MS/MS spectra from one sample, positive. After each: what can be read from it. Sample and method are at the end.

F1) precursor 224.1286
224.1276 (100) precursor,
165.0547 (18) C9H9O3+,
206.0791 (11),
165.0909 (10) C10H13O2+,
93.0701 (8) C7H9+,
178.0847 (6),
206.1171 (6) C12H16NO2+,
121.0651 (6) C8H9O+,
105.0701 (6) C8H9+,
155.9744 (4),
131.1062 (4) C7H15O2+,
97.0282 (4) C5H5O2+,
164.0699 (3) C9H10NO2+,
91.0540 (3) C7H7+,
111.0439 (3) C6H7O2+,
200.9715 (3),
124.0752 (3) C7H10NO+,
119.0488 (3) C8H7O+,
87.0440 (3) C4H7O2+,
137.0706 (3),
101.0597 (3) C5H9O2+,
152.0702 (3) C8H10NO2+
Tentative composition C12H18NO3+. RT = 0.9 min

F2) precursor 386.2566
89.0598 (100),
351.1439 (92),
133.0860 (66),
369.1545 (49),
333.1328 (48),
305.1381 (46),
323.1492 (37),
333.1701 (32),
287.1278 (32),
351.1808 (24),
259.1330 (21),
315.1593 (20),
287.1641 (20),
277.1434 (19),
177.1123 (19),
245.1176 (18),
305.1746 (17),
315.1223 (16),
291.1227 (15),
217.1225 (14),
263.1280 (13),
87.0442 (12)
Small ions: 133.0860 C6H13O3+, 89.0598 C4H9O2+, 87.0442 C4H7O2+. RT = 5.4 min

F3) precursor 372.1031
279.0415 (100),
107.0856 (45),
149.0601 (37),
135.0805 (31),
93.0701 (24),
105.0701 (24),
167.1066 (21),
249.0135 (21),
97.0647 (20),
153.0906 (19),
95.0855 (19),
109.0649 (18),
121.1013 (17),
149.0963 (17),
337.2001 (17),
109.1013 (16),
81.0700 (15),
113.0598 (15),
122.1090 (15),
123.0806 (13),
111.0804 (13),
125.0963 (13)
Small ions: 149.0963 C10H13O+, 135.0805 C9H11O+, 125.0963 C8H13O+, 123.0806 C8H11O+, 121.1013 C9H13+, 113.0598 C6H9O2+, 111.0804 C7H11O+, 109.1013 C8H13+, 109.0649 C7H9O+, 107.0856 C8H11+, 105.0701 C8H9+, 97.0647 C6H9O+, 95.0855 C7H11+, 93.0701 C7H9+, 81.0700 C6H9+. Candidate ion formulas, none certain: C17H23ClNO4S+ (86% of fragment height). RT = 8.1 min

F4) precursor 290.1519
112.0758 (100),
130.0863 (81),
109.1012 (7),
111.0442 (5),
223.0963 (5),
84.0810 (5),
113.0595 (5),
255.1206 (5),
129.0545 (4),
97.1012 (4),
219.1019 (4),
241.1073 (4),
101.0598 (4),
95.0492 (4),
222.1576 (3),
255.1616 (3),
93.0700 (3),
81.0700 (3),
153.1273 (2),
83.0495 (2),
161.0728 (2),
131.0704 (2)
Small ions: 130.0863 C6H12NO2+, 112.0758 C6H10NO+, 111.0442 C6H7O2+, 109.1012 C8H13+. RT = 8.1 min

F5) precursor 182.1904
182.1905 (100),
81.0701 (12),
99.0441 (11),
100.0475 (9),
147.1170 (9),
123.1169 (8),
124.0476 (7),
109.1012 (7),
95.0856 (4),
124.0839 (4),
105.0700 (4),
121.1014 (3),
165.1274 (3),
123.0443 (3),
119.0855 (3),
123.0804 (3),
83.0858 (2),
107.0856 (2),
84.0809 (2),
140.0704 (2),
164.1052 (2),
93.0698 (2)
Tentative composition C12H24N+. RT = 5.5 min

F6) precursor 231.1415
109.1012 (100) C8H13+,
107.0856 (63) C8H11+,
231.1445 (46),
151.1119 (32) C10H15O+,
93.0700 (8) C7H9+,
81.0700 (8) C6H9+,
109.0650 (6) C7H9O+,
162.0760 (5),
163.0791 (5) C7H15O2S+,
102.0549 (5),
105.0698 (4) C8H9+,
111.0441 (4) C6H7O2+,
133.1011 (4),
185.1327 (4),
213.0419 (3),
213.1248 (3),
86.0602 (3),
123.1166 (3),
97.0650 (3),
185.0956 (3),
126.0913 (3),
95.0492 (3)
Tentative composition C12H23O2S+. This spectrum alone may not be enough to confirm it. RT = 1.6 min

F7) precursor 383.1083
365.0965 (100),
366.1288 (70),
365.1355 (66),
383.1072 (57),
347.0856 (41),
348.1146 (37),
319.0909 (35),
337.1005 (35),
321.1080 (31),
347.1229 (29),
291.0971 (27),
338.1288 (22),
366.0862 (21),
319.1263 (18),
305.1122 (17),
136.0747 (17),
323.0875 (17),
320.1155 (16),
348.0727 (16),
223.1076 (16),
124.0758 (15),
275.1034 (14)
Precursor loses C2H4O2 to 323.0875. Small ions: 124.0758 C7H10NO+. RT = 1.0 min

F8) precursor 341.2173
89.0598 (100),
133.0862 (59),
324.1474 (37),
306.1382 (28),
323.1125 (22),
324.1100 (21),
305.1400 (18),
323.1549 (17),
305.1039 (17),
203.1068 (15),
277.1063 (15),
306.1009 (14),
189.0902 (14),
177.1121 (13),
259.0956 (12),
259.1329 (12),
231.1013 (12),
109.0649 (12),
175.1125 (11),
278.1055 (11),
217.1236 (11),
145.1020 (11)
Likely formula C15H32O8 ([M+H]+, ion C15H33O8+). Much of the strong signal is not assigned to this ion. RT = 3.8 min

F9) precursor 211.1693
151.1119 (100) C10H15O+,
147.1169 (55) C11H15+,
149.0599 (49),
107.0856 (36) C8H11+,
105.0336 (31),
175.1119 (29),
193.1225 (29),
119.0856 (25),
123.1169 (23) C9H15+,
125.0962 (21) C8H13O+,
81.0701 (20) C6H9+,
153.0911 (19) C9H13O2+,
165.1275 (19) C11H17O+,
123.0805 (15) C8H11O+,
121.1012 (15) C9H13+,
133.1013 (15) C10H13+,
105.0700 (15) C8H9+,
109.0649 (12) C7H9O+,
109.1013 (11) C8H13+,
193.1588 (11) C13H21O+,
211.1683 (11) precursor,
95.0856 (11) C7H11+
Likely formula C13H22O2 ([M+H]+, ion C13H23O2+). RT = 7.0 min

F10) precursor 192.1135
119.0492 (100) C8H7O+,
192.1133 (40) precursor,
100.0758 (6) C5H10NO+,
109.0649 (3),
91.0541 (2)
Likely formula C10H13N3O ([M+H]+, ion C10H14N3O+). RT = 0.9 min

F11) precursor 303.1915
303.1933 (100) precursor,
84.0445 (11) C4H6NO+,
148.0605 (9) C5H10NO4+,
102.0549 (8) C4H8NO2+,
130.0500 (7) C5H8NO3+,
97.0648 (2) C6H9O+,
285.1526 (2),
285.1219 (2),
243.1372 (2),
99.0440 (2) C5H7O2+,
286.0941 (2),
257.1560 (2),
137.0598 (2) C8H9O2+,
222.0780 (2),
205.1240 (2),
95.0496 (2) C6H7O+,
159.1176 (2) C12H15+,
135.0815 (2) C9H11O+,
107.0855 (2) C8H11+,
215.1081 (2),
133.0652 (2) C9H9O+,
152.0716 (2) C8H10NO2+
Tentative composition C14H27N2O5+. RT = 1.8 min.
Ranked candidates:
- C[N+](C)(C)CCCCCC(=O)NC(CCC(=O)O)C(=O)O as [M]+ (in silico) (0.11)
- 2-(octylcarbamoylamino)pentanedioic acid, CCCCCCCCNC(=O)NC(CCC(=O)O)C(=O)O as [M+H]+ (0.05)
- none of these (0.84)

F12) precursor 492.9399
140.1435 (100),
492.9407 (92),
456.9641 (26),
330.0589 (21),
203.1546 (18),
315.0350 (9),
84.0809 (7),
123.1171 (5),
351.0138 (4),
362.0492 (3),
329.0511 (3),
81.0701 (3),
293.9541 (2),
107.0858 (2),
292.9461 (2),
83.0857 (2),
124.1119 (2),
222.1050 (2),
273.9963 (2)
Precursor loses HCl to 456.9641. Small ions: 140.1435 C9H18N+, 84.0809 C5H10N+. RT = 7.7 min

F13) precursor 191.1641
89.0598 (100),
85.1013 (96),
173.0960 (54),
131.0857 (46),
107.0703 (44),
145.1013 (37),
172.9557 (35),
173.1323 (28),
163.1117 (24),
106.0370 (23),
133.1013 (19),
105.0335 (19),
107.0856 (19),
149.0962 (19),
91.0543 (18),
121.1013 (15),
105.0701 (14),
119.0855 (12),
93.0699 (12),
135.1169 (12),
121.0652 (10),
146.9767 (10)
Likely formula C10H22O3 ([M+H]+, ion C10H23O3+). RT = 7.6 min

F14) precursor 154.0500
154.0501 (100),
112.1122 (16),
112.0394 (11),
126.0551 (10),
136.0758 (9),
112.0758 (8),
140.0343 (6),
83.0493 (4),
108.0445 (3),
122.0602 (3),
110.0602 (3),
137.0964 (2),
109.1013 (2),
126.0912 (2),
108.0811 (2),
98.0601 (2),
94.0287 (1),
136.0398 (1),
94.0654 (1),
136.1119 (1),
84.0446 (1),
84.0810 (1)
Likely formula C7H7NO3 ([M+H]+, ion C7H8NO3+). RT = 0.9 min

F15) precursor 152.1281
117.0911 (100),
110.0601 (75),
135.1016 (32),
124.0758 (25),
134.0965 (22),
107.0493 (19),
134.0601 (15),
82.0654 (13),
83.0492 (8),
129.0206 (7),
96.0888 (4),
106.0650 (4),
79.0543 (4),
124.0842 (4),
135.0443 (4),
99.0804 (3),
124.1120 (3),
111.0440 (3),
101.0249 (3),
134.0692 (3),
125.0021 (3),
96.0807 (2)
Likely formula C6H14O3 ([M+NH4]+, ion C6H18NO3+). RT = 1.6 min

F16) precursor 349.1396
349.1408 (100) precursor,
317.1134 (41) C16H17N2O5+,
331.1305 (28),
289.1183 (17) C15H17N2O4+,
303.1343 (11) C16H19N2O4+,
331.0924 (6),
285.1232 (5) C16H17N2O3+,
331.1644 (4),
305.1496 (4) C16H21N2O4+,
171.1171 (3) C13H15+,
123.0801 (3) C8H11O+,
173.0970 (3) C12H13O+,
296.1206 (3),
332.1134 (3) C17H18NO6+,
211.1128 (3) C15H15O+,
95.0492 (3) C6H7O+,
119.0856 (3) C9H11+,
299.1034 (3) C16H15N2O4+,
313.1158 (3),
287.1384 (3) C16H19N2O3+,
161.0972 (3) C11H13O+,
303.0990 (3)
Likely formula C17H20N2O6 ([M+H]+, ion C17H21N2O6+). RT = 2.5 min

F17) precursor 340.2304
178.1227 (100) C11H16NO+,
135.0805 (48) C9H11O+,
295.1730 (47) C17H27O2S+,
133.0648 (15) C9H9O+,
277.1627 (15) C17H25OS+,
165.0371 (13) C9H9OS+,
151.0755 (10) C9H11O2+,
105.0700 (7) C8H9+,
305.1745 (7),
134.0727 (6),
179.0528 (5) C10H11OS+,
167.0527 (5) C9H11OS+,
323.1482 (5),
323.1852 (5),
123.1170 (4) C9H15+,
305.1384 (4),
107.0854 (4) C8H11+,
287.1638 (4),
193.0633 (3),
259.1689 (3),
119.0853 (2),
263.1279 (2)
Likely formula C19H33NO2S ([M+H]+, ion C19H34NO2S+). RT = 7.2 min

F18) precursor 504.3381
89.0598 (100) C4H9O2+,
133.0860 (69) C6H13O3+,
177.1123 (17) C8H17O4+,
87.0442 (12) C4H7O2+,
103.0755 (9) C5H11O2+,
147.1015 (6) C7H15O3+,
487.3131 (5) C22H47O11+,
131.0704 (4) C6H11O3+,
283.1758 (3),
175.0967 (3),
221.1384 (3),
327.2000 (3),
371.2292 (3),
191.1279 (3),
239.1479 (2),
451.1574 (2),
117.0547 (2),
405.1541 (2)
[M+NH4]+ of C22H46O11; a weak lead is OCCOCCOCCOCCOCCCCOCCOCCOCCOCCOCCO or something close to it. RT = 4.9 min.
Ranked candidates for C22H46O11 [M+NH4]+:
- CCOCCOCCOCCOCCOCCOCCOCCOCCOCCOCCO (0.30)
- OCCOCCOCCOCCOCCCCOCCOCCOCCOCCOCCO (0.03)
- none of these (0.67)

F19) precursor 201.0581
186.0346 (100) C8H10O3S+•,
201.0571 (72) precursor,
171.0112 (13) C7H7O3S+,
127.0502 (6),
95.0856 (3),
81.0701 (2)
Tentative composition C9H13O3S+. RT = 1.1 min

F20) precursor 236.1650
236.1636 (100) precursor,
151.0755 (62) C9H11O2+,
86.0966 (43) C5H12N+,
174.1490 (6),
218.1174 (6),
133.0650 (4) C9H9O+,
156.1384 (4) C9H18NO+,
91.0543 (3) C7H7+,
218.0790 (3),
190.0850 (2),
192.1009 (2),
98.0965 (2),
190.1220 (2),
218.0988 (2),
162.0913 (1),
105.0699 (1),
95.0857 (1),
123.0802 (1),
218.1746 (1),
121.0760 (1),
176.0700 (1),
176.1067 (1)
Likely formula C14H21NO2 ([M+H]+, ion C14H22NO2+). RT = 0.7 min

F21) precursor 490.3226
89.0599 (100) C4H9O2+,
133.0861 (77) C6H13O3+,
177.1123 (20) C8H17O4+,
87.0442 (11) C4H7O2+,
473.2958 (8) C21H45O11+,
131.0704 (4),
415.2546 (4),
283.1754 (3),
239.1492 (3),
221.1388 (3),
147.1016 (3),
327.2007 (3),
437.1377 (2),
175.0967 (2),
391.1396 (2),
107.0704 (2)
[M+NH4]+ of C21H44O11, probably COCCOCCOCCOCCOCCOCCOCCOCCOCCOCCO. Likely class: Organooxygen compounds. RT = 4.5 min.
Ranked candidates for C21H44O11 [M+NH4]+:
- COCCOCCOCCOCCOCCOCCOCCOCCOCCOCCO (0.72)
- none of these (0.28)

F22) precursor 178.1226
178.1227 (100) precursor,
105.0336 (22) C7H5O+,
133.0649 (15) C9H9O+,
105.0700 (9) C8H9+,
135.0805 (8) C9H11O+,
122.0601 (7) C7H8NO+,
151.0755 (5),
79.0544 (5) C6H7+,
119.0492 (2) C8H7O+,
119.0855 (2) C9H11+,
81.0702 (1) C6H9+,
97.1012 (1) C7H13+,
160.1224 (1),
107.0859 (1) C8H11+,
95.0491 (1) C6H7O+,
91.0539 (1) C7H7+,
136.0757 (1),
88.0216 (1),
160.0753 (1),
83.0855 (1),
125.0959 (1),
103.0541 (1)
Likely formula C11H15NO ([M+H]+, ion C11H16NO+). RT = 7.2 min

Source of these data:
Source given for the study: environmental samples
MS platform: Q Exactive
Study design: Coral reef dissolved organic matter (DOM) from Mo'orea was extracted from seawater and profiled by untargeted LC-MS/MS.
Setting: coral reef, Mo'orea
Material: seawater DOM (PPL extract)
Method: Q Exactive LC-MS/MS, PPL extract
Dataset: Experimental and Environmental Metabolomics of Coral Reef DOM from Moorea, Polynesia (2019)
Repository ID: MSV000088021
